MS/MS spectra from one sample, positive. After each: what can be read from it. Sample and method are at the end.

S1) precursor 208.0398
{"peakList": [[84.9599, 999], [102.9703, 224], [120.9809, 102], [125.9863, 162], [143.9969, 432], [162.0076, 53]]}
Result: Probably not a sample metabolite as such: calcium adduct ion, CaC7H10N3O2+. Estimated probability 0.80. tR 2.1 min.

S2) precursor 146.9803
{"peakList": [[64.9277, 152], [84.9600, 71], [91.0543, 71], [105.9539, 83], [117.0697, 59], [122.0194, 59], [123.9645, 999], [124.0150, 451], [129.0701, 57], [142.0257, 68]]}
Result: Not annotated. tR 2.1 min.

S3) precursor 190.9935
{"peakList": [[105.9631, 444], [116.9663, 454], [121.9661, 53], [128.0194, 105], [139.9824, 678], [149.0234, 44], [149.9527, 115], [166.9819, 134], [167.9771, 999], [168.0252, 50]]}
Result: Reads as inorganic or metal-containing ion. Estimated probability 0.80. tR 2.1 min.

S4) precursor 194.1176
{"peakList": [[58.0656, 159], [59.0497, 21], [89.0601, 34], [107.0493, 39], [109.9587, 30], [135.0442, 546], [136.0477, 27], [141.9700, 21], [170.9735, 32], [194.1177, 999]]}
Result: Tentatively (4-carboxyphenyl)methyl-trimethylazanium, C[N+](C)(C)Cc1ccc(C(=O)O)cc1 (C11H16NO2, [M]+). Estimated probability 0.56. tR 2.1 min.
Fragment ions: 58.0656: C3H8N+; 107.0493: C7H7O+ (C4H9NO lost); 135.0442: C8H7O2+ (C3H9N lost); 194.1177: C11H16NO2+ precursor
Possible structures for C11H16NO2 [M]+ (probability): (4-carboxyphenyl)methyl-trimethylazanium, C[N+](C)(C)Cc1ccc(C(=O)O)cc1 56%; (3-carboxyphenyl)methyl-trimethylazanium, C[N+](C)(C)Cc1cccc(C(=O)O)c1 6%; something else 38%

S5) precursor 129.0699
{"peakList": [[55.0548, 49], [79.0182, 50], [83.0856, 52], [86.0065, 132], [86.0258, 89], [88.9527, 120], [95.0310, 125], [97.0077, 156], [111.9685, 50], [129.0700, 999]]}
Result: Ion formula probably C10H9+. tR 2.1 min.

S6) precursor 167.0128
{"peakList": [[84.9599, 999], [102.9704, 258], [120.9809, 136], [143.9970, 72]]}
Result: Reads as inorganic or metal-containing ion. Estimated probability 0.80. tR 2.2 min.

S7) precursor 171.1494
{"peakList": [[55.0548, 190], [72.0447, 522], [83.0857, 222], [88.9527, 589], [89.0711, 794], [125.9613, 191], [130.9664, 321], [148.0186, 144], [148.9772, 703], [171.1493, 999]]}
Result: The ion is C9H19N2O+. tR 2.2 min.

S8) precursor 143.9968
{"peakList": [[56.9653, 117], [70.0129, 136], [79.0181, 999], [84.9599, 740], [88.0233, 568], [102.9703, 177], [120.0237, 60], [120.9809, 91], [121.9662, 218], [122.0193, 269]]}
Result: Reads as inorganic or metal-containing ion. A better scan would help confirm this. Estimated probability 0.78. tR 2.2 min.

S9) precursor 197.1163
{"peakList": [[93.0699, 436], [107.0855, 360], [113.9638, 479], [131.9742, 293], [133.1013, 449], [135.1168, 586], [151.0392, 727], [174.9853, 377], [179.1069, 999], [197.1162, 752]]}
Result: Ion formula probably C11H17O3+. Estimated probability 0.83. tR 2.2 min.
Fragment ions: 93.0699: C7H9+; 107.0855: C8H11+ (C3H6O3 lost); 133.1013: C10H13+ (CH2O2 + H2O lost); 135.1168: C10H15+ (CH2O3 lost); 179.1069: C11H15O2+ (H2O lost); 197.1162: C11H17O3+ precursor
Possible structures for C11H16O3 [M+H]+ (probability): Loliolide, CC1(C)CC(O)CC2(C)OC(=O)C=C12 11%; something else 89%

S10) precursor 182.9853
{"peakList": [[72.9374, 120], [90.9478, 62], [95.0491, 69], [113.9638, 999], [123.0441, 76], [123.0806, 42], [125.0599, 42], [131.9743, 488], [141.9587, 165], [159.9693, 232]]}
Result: Reads as inorganic or metal-containing ion. Estimated probability 0.80. tR 2.2 min.

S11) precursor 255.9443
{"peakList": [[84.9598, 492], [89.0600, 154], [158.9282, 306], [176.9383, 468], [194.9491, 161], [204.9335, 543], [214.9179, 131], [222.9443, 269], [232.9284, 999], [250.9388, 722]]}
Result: Reads as inorganic or metal-containing ion. Estimated probability 0.80. tR 2.2 min.

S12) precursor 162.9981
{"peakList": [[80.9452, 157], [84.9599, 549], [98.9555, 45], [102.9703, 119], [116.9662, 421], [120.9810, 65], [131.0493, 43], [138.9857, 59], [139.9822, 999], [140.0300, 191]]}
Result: Reads as inorganic or metal-containing ion. A better scan would help confirm this. Estimated probability 0.78. tR 2.2 min.

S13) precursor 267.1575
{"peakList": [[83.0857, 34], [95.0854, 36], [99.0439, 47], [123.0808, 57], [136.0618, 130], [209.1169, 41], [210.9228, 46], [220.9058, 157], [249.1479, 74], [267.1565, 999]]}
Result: Losses from the precursor: H2O to 249.1479. Low-mass fragments fit 123.0808 C8H11O+, 95.0854 C7H11+, 83.0857 C6H11+. tR 2.2 min.

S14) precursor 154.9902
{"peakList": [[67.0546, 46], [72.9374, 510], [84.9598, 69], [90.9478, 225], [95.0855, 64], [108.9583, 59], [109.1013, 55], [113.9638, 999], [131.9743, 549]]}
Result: Reads as inorganic or metal-containing ion. Estimated probability 0.80. tR 2.2 min.

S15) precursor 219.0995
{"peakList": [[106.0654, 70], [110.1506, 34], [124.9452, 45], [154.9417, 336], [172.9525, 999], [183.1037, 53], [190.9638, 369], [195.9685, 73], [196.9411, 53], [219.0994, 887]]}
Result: Ion formula probably C11H16NaO3+. Another ion of the same compound would help confirm this. Some main peaks are unassigned, so the spectrum may be mixed. tR 2.2 min.

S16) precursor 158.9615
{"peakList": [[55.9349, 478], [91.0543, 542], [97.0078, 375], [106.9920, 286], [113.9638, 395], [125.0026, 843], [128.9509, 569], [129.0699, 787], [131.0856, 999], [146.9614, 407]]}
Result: Probably not a sample metabolite as such: iron adduct ion, FeC3H5NO3+. Estimated probability 0.97. tR 2.3 min.

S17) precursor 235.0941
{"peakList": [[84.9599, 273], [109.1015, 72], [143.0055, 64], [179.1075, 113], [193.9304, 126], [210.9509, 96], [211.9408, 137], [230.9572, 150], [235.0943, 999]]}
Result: Ion formula probably C11H16NaO4+. Another ion of the same compound would help confirm this. tR 2.3 min.

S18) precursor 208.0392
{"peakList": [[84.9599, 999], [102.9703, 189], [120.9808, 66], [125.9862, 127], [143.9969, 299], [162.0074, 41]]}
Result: Probably not a sample metabolite as such: calcium adduct ion, CaC7H10N3O2+. Estimated probability 0.80. tR 2.3 min.

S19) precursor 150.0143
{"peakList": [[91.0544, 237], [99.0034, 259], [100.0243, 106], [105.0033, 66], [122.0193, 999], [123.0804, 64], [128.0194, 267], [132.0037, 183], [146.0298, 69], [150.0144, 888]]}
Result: Losses from the precursor: H2O to 132.0037, CO to 122.0193. tR 2.3 min.

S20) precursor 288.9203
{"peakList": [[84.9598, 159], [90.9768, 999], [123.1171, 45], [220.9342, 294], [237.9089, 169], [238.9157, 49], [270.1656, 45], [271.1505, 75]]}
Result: Reads as inorganic or metal-containing ion. Estimated probability 0.80. tR 2.3 min.

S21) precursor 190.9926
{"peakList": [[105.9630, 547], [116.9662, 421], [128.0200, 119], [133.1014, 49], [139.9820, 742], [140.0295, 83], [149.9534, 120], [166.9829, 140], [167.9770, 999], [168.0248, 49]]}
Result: Reads as inorganic or metal-containing ion. Estimated probability 0.80. tR 2.3 min.

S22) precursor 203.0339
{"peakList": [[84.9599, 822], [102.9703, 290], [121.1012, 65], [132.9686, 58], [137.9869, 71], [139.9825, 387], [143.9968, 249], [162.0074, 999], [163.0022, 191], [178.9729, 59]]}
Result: Probably not a sample metabolite as such: calcium adduct ion, CaC5H11N2O4+. Estimated probability 0.66. tR 2.3 min.

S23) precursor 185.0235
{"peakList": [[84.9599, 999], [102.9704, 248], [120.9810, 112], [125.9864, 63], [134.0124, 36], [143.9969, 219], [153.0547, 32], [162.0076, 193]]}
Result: Probably not a sample metabolite as such: calcium adduct ion, CaC5H9N2O3+. Estimated probability 0.93. tR 2.3 min.

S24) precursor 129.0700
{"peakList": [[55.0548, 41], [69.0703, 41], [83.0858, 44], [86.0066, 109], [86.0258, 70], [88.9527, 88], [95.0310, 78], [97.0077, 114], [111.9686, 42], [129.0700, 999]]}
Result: Ion formula probably C10H9+. tR 2.3 min.

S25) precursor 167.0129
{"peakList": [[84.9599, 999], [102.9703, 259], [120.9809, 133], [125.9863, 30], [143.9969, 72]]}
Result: Reads as inorganic or metal-containing ion. Estimated probability 0.80. tR 2.3 min.

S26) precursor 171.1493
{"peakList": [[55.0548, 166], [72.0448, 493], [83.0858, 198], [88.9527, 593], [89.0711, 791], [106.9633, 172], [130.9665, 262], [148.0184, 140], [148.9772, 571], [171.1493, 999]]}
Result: The ion is C9H19N2O+. tR 2.3 min.

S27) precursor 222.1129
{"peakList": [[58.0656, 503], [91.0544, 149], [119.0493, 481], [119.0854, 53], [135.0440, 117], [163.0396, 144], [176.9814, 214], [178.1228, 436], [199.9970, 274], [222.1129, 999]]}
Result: Ion formula probably C12H16NO3+. Estimated probability 0.77. tR 2.4 min.
Fragment ions: 58.0656: C3H8N+; 91.0544: C7H7+; 119.0493: C8H7O+; 119.0854: C9H11+; 135.0440: C8H7O2+ (C4H9NO lost); 163.0396: C9H7O3+ (C3H9N lost); 178.1228: C11H16NO+ (CO2 lost); 222.1129: C12H16NO3+ precursor

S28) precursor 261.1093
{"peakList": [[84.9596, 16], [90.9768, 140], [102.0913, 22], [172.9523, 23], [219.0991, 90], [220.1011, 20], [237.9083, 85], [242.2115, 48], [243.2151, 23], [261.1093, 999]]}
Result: Ion formula probably C13H18NaO4+. The call may need more than this one scan. tR 2.4 min.

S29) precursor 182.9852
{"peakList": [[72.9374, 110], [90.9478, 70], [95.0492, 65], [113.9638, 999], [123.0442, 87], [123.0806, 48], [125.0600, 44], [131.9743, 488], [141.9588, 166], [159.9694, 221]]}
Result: Reads as inorganic or metal-containing ion. Estimated probability 0.80. tR 2.4 min.

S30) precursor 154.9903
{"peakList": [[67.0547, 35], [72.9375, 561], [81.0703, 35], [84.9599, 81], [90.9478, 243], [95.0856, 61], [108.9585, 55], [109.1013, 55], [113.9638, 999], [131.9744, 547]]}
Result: Reads as inorganic or metal-containing ion. Estimated probability 0.80. tR 2.4 min.

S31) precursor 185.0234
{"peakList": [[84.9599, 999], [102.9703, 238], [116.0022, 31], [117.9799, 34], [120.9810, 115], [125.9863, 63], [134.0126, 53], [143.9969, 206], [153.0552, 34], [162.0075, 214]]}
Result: Probably not a sample metabolite as such: calcium adduct ion, CaC5H9N2O3+. Estimated probability 0.93. tR 2.5 min.

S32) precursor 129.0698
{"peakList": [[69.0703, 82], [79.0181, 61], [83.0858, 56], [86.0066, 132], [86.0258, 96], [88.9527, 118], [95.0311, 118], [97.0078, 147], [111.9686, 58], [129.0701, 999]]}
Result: Ion formula probably C10H9+. tR 2.5 min.

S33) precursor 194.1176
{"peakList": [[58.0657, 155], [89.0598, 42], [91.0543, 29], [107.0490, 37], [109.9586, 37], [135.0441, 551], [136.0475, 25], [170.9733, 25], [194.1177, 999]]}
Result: Tentatively (4-carboxyphenyl)methyl-trimethylazanium, C[N+](C)(C)Cc1ccc(C(=O)O)cc1 (C11H16NO2, [M]+). Estimated probability 0.55. tR 2.5 min.
Fragment ions: 58.0657: C3H8N+; 91.0543: C7H7+; 107.0490: C7H7O+ (C4H9NO lost); 135.0441: C8H7O2+ (C3H9N lost); 194.1177: C11H16NO2+ precursor
Possible structures for C11H16NO2 [M]+ (probability): (4-carboxyphenyl)methyl-trimethylazanium, C[N+](C)(C)Cc1ccc(C(=O)O)cc1 55%; (3-carboxyphenyl)methyl-trimethylazanium, C[N+](C)(C)Cc1cccc(C(=O)O)c1 6%; something else 39%

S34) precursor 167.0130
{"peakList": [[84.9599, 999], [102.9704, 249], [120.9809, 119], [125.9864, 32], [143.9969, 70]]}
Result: Reads as inorganic or metal-containing ion. Estimated probability 0.80. tR 2.5 min.

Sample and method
Instrument: Q Exactive
Study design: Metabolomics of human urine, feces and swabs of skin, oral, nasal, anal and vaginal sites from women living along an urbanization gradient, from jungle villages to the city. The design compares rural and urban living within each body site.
Run details: method: C18 positive ESI, Q Exactive; run type: blank
Title: Amerindians UrbanizationGradient
